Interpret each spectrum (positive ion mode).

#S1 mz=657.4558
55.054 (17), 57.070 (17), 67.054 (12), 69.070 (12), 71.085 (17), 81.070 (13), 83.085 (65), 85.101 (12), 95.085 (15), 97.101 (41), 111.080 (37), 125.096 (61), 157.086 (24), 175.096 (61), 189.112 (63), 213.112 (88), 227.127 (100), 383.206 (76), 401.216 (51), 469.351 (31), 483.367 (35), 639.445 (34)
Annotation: Best ion formula, uncertain: C36H65O10+. RT = 533 s

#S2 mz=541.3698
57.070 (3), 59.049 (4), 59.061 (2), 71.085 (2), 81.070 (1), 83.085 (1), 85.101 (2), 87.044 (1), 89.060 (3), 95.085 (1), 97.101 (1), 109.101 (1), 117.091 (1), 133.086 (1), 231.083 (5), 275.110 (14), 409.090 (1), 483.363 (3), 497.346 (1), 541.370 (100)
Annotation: Likely CCCCCCCCCCCCCCCCCC(=O)OCCOCCOCCOCCOCC(=O)O or a close isomer (C28H54O8, [M+Na]+). RT = 536 s.
Ranked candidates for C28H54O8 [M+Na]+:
  0.74 CCCCCCCCCCCCCCCCCC(=O)OCCOCCOCCOCCOCC(=O)O
  0.26 none of these

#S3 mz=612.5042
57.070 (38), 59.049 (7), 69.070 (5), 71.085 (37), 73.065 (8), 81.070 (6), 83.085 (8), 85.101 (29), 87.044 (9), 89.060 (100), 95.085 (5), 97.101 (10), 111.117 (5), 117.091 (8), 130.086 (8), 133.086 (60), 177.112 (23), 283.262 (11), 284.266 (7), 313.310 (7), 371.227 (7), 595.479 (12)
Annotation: [M+NH4]+ of C32H66O9; a weak lead is CCCCCCCCCCCCOCCOCCOCCOCCOCCOCCOCCOCCOCCCC or something close to it. Class: Organooxygen compounds. RT = 527 s.
Ranked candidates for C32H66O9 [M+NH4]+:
  0.62 CCCCCCCCCCCCOCCOCCOCCOCCOCCOCCOCCOCCOCCCC
  0.04 CCCCCCCCCCCCCCCCOCCOCCOCCOCCOCCOCCOCCOCCO
  0.34 none of these

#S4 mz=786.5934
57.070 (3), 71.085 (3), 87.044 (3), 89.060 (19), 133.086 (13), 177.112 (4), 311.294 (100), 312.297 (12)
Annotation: [M+NH4]+ of C40H80O13; a weak lead is CCCCCCCCCCCCCCCCCC(=O)OCCOCCOCCOCCOCCOCCOCCOCCOCCOCCOCCO or something close to it. Class: Fatty Acyls. RT = 535 s.
Ranked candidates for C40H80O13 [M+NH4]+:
  0.68 CCCCCCCCCCCCCCCCCC(=O)OCCOCCOCCOCCOCCOCCOCCOCCOCCOCCOCCO
  0.32 none of these

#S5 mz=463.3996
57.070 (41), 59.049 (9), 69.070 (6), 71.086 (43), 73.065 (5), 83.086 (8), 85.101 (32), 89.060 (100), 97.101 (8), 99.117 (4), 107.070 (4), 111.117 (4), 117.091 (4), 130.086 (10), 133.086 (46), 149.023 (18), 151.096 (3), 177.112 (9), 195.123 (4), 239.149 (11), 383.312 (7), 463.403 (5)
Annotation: [M+H]+ of C26H54O6; a weak lead is 2-[2-[2-[2-(2-hexadecoxyethoxy)ethoxy]ethoxy]ethoxy]ethanol, CCCCCCCCCCCCCCCCOCCOCCOCCOCCOCCO or something close to it. Class: Organooxygen compounds. RT = 529 s.
Ranked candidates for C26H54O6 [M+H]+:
  0.38 2-[2-[2-[2-(2-hexadecoxyethoxy)ethoxy]ethoxy]ethoxy]ethanol, CCCCCCCCCCCCCCCCOCCOCCOCCOCCOCCO
  0.62 none of these

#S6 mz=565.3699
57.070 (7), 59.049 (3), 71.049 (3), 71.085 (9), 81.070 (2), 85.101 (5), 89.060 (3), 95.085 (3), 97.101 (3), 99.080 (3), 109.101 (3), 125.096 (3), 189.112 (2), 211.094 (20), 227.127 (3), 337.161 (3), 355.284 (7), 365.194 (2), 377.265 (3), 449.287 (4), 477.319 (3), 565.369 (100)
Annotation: Best ion formula, uncertain: C30H54NaO8+. RT = 537 s

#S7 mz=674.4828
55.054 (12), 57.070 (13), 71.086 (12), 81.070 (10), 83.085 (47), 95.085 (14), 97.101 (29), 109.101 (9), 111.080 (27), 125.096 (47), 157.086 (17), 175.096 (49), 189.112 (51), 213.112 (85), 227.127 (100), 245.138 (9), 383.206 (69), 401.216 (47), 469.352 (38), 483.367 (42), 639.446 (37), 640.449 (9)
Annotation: Best ion formula, uncertain: C36H68NO10+. RT = 533 s

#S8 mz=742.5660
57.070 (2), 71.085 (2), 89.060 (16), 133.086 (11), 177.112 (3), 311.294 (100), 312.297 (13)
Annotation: [M+NH4]+ of C38H76O12; a weak lead is CCCCCCCCCCCCCCCCCC(=O)OCCOCCOCCOCCOCCOCCOCCOCCOCCOCCO or something close to it. Class: Fatty Acyls. RT = 535 s.
Ranked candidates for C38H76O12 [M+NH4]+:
  0.69 CCCCCCCCCCCCCCCCCC(=O)OCCOCCOCCOCCOCCOCCOCCOCCOCCOCCO
  0.31 none of these

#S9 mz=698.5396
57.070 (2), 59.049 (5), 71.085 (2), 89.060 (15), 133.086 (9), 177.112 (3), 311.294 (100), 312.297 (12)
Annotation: Likely CCCCCCCCCCCCCCCCCC(=O)OCCOCCOCCOCCOCCOCCOCCOCCOCCO or a close isomer (C36H72O11, [M+NH4]+). Class: Fatty Acyls. RT = 537 s.
Ranked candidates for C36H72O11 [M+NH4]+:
  0.74 CCCCCCCCCCCCCCCCCC(=O)OCCOCCOCCOCCOCCOCCOCCOCCOCCO
  0.26 none of these

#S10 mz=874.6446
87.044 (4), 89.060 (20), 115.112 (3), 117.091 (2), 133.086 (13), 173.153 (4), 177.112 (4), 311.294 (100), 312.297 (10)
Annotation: C44H92NO15+; most likely C44H88O15 as [M+NH4]+. No structure assigned. RT = 531 s.
Ranked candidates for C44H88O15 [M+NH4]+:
  0.22 CCCCCCCCCCCCCCCCCC(=O)OCCOCCOCCOCCOCCOCCOCCOCCOCCOCCOCCOCCOCCO (in silico)
  0.78 none of these

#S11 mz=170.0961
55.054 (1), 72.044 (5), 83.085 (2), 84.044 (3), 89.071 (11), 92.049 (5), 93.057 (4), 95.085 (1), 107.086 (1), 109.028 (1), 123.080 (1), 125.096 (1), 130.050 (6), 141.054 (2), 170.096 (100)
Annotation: Ion formula C12H12N+; adduct and structure open. RT = 526 s

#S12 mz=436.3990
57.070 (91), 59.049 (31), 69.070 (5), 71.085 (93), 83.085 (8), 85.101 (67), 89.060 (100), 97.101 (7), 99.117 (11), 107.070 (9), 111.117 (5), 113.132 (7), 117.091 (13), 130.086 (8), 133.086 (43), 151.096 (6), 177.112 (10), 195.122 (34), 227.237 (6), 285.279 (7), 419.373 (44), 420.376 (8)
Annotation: [M+NH4]+ of C24H50O5; a weak lead is CCCCCCCCCCCCOCC(C)OCC(C)OCC(C)OCC(C)O or something close to it. Class: Organooxygen compounds. RT = 528 s.
Ranked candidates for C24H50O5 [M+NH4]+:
  0.53 CCCCCCCCCCCCOCC(C)OCC(C)OCC(C)OCC(C)O
  0.21 2-[2-[2-(2-dodecoxypropoxy)propoxy]propoxy]propan-1-ol, CCCCCCCCCCCCOC(C)COC(C)COC(C)COC(C)CO
  0.26 none of these

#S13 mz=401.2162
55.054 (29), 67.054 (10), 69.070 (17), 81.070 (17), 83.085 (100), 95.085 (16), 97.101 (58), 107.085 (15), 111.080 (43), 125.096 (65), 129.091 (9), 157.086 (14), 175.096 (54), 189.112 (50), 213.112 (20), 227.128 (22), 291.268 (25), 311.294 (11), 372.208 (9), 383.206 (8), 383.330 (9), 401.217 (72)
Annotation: Best ion formula, uncertain: C20H33O8+. RT = 536 s

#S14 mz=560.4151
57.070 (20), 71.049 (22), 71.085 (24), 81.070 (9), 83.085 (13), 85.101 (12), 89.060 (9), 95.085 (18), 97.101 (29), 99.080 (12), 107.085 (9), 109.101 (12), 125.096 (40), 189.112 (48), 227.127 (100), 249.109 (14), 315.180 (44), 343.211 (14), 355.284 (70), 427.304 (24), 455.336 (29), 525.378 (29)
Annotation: Best ion formula, uncertain: C30H58NO8+. RT = 537 s

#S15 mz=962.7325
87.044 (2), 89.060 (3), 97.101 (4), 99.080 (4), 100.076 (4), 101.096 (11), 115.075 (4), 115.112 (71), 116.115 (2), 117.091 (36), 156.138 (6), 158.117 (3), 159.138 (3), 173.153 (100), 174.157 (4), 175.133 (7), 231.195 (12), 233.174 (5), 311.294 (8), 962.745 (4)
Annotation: Best ion formula, uncertain: C49H104NO16+. RT = 532 s.
Ranked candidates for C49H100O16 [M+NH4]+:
  0.13 CCCCOCC(C)OCC(C)OCC(C)OCC(C)OCC(C)OCC(C)OCC(C)OCC(C)OCC(C)OCC(C)OCC(C)OCC(C)OCC(C)OCC(C)OCC(C)O (in silico)
  0.87 none of these

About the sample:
Source given for the study: built environment
Acquired on: Q Exactive
Study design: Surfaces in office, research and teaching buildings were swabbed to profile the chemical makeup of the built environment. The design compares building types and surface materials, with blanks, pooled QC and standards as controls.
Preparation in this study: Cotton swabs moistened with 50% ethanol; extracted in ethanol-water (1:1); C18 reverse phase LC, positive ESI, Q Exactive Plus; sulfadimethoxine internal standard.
Method: C18 positive ESI Q Exactive Plus
Surface location: garbage_can
Setting: research building
Material: metal surface swab
Extract: 50% ethanol
Title: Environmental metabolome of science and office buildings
